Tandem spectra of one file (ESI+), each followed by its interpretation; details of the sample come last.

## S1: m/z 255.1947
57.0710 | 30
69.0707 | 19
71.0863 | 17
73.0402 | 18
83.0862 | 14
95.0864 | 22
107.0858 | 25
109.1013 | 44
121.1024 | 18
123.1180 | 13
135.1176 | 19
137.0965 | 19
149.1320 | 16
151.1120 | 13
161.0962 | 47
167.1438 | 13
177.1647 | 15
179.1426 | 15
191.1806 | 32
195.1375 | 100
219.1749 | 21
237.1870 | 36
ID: Likely formula C15H26O3 ([M+H]+, ion C15H27O3+). Estimated probability 0.81. tR 12.8 min. CE 30.

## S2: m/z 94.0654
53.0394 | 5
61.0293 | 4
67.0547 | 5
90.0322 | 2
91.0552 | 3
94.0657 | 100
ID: Best ion formula, uncertain: C6H8N+. Estimated probability 0.54. tR 12.8 min. CE 30.

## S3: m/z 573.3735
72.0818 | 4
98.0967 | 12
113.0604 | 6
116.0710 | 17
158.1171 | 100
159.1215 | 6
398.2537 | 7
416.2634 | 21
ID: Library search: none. No confident formula. Small ions: 116.0710 C5H10NO2+, 113.0604 C6H9O2+, 98.0967 C6H12N+. tR 12.8 min. CE 30.

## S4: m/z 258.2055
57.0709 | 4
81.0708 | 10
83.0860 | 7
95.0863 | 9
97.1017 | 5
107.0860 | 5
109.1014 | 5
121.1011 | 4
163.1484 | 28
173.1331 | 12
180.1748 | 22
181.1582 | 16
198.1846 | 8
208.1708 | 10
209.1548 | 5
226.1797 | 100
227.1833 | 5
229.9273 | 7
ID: Likely formula C14H27NO3 ([M+H]+, ion C14H28NO3+). tR 12.8 min. CE 30.

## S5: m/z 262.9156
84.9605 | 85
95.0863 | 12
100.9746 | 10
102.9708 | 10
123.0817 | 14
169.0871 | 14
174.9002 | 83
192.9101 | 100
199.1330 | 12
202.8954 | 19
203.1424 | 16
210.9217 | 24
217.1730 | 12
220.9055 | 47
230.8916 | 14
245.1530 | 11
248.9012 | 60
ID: Reads as inorganic or metal-containing ion. Estimated probability 0.80. tR 12.8 min. CE 30.

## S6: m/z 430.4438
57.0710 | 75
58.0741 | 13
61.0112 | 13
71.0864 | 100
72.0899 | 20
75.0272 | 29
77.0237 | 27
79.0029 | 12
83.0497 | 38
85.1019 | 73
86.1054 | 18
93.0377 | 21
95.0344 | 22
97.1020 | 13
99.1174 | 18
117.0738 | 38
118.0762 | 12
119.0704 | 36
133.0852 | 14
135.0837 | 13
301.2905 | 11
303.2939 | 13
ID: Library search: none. No confident formula. Small ions: 119.0704 C5H11O3+, 85.1019 C6H13+, 83.0497 C5H7O+, 77.0237 C2H5O3+, 71.0864 C5H11+. tR 12.8 min. CE 30.

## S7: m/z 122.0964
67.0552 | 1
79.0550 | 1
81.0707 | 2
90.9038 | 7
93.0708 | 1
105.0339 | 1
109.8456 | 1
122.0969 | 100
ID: The ion is C8H12N+. tR 12.8 min. CE 30.

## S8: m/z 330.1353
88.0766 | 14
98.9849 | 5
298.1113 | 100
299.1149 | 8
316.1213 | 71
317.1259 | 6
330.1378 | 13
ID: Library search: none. No confident formula. Losses from the precursor: CH4O to 298.1113. Small ions: 88.0766 C4H10NO+. tR 12.8 min. CE 30.

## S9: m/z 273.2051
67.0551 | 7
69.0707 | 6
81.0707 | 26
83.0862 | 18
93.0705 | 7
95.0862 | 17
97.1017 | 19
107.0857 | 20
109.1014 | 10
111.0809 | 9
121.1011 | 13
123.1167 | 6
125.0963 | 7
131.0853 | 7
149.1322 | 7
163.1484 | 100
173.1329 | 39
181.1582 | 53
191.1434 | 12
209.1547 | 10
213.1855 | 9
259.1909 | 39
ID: Likely formula C15H28O4 ([M+H]+, ion C15H29O4+). Estimated probability 0.98. tR 12.8 min. CE 30.
Structure candidates for C15H28O4 [M+H]+, most likely first: Dimethyl brassylate, COC(=O)CCCCCCCCCCCC(=O)OC, p=15%; none of these, p=85%

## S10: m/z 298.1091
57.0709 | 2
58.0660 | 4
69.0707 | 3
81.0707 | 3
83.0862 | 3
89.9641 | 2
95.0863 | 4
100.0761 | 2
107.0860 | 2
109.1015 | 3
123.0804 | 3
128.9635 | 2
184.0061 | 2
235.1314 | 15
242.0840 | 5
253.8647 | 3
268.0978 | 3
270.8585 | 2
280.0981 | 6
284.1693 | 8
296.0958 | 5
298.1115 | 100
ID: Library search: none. No confident formula. Small ions: 109.1015 C8H13+, 95.0863 C7H11+, 83.0862 C6H11+, 69.0707 C5H9+, 58.0660 C3H8N+. tR 12.8 min. CE 30.

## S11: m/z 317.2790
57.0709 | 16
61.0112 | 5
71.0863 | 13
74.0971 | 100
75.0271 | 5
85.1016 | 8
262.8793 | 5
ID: Best ion formula, uncertain: C17H37N2O3+. This scan alone may not settle the call. Estimated probability 0.77. tR 12.8 min. CE 30.

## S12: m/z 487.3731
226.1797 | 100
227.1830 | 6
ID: Best ion formula, uncertain: C26H51N2O6+. Another ion of the same compound would help confirm this. tR 12.8 min. CE 30.

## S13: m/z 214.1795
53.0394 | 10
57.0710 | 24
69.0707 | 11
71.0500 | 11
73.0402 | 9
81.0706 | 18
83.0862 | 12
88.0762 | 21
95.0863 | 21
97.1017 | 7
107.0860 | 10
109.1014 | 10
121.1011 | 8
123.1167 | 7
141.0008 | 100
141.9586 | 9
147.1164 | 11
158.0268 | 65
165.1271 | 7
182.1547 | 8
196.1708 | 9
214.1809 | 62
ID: The ion is C12H24NO2+. tR 12.8 min. CE 30.

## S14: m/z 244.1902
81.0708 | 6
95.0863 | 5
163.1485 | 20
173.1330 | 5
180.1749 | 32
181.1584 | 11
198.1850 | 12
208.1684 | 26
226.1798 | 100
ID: Likely formula C13H25NO3 ([M+H]+, ion C13H26NO3+). tR 12.8 min. CE 30.

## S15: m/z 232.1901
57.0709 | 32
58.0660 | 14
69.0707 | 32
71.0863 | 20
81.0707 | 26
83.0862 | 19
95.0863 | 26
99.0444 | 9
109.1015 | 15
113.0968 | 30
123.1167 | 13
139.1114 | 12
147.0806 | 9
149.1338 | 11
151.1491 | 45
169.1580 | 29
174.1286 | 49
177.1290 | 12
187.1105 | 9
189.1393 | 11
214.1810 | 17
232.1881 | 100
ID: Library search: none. No confident formula. Losses from the precursor: H2O to 214.1810. Small ions: 113.0968 C7H13O+, 83.0862 C6H11+, 71.0863 C5H11+, 69.0707 C5H9+, 58.0660 C3H8N+. tR 12.8 min. CE 30.

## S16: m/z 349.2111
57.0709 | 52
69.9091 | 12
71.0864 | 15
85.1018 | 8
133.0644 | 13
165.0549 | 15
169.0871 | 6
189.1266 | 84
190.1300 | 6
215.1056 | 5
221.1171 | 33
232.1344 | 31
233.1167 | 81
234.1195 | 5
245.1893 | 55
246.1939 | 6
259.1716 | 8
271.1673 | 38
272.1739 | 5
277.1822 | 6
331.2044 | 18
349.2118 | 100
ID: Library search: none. No confident formula. Small ions: 169.0871 C9H13O3+, 85.1018 C6H13+, 71.0864 C5H11+. tR 12.8 min. CE 30.

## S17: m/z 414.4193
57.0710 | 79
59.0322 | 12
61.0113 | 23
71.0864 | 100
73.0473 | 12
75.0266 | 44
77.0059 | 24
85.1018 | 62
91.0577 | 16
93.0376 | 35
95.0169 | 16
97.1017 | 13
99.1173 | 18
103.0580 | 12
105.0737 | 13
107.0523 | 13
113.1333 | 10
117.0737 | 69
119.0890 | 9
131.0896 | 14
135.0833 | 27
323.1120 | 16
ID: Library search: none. No confident formula. Small ions: 113.1333 C8H17+, 99.1173 C7H15+, 97.1017 C7H13+, 85.1018 C6H13+, 71.0864 C5H11+. tR 12.8 min. CE 30.

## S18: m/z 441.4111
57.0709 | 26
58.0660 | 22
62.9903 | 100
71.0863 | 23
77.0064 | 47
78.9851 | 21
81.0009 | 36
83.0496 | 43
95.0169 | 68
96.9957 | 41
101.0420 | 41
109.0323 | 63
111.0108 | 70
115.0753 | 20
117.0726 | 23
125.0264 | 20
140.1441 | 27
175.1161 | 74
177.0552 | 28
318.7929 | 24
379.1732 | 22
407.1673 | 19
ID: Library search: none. No confident formula. Small ions: 140.1441 C9H18N+, 83.0496 C5H7O+, 71.0863 C5H11+, 58.0660 C3H8N+. tR 12.8 min. CE 30.

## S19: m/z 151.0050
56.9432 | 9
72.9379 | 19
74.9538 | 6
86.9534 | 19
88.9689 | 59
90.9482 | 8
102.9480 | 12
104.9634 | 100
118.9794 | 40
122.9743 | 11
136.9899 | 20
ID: Reads as inorganic or metal-containing ion. Estimated probability 0.80. tR 12.9 min. CE 30.

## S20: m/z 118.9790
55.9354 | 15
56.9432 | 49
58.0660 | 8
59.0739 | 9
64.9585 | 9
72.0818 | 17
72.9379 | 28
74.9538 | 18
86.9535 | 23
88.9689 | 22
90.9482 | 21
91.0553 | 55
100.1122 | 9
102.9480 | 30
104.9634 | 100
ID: Reads as inorganic or metal-containing ion. Estimated probability 0.80. tR 12.9 min. CE 30.

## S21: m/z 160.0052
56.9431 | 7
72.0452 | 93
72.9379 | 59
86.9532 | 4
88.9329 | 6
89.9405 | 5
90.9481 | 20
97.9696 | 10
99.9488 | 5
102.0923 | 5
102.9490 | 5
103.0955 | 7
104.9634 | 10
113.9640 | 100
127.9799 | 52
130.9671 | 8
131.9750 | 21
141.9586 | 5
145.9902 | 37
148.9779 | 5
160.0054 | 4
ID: Reads as inorganic or metal-containing ion. Estimated probability 0.80. tR 12.9 min. CE 30.

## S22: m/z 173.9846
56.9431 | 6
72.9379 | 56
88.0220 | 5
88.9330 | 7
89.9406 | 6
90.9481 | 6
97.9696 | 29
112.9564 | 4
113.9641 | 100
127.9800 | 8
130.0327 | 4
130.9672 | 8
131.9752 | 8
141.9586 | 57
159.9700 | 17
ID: Reads as inorganic or metal-containing ion. Estimated probability 0.80. tR 12.9 min. CE 30.

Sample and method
Source: Homo sapiens
Acquired on: Agilent 6545 QTOF
Extract: 80% methanol
Material: breast cancer cells
Genotype: KDM2B knockdown (shKDM2B)
Strain: MDA-MB-231
Sample: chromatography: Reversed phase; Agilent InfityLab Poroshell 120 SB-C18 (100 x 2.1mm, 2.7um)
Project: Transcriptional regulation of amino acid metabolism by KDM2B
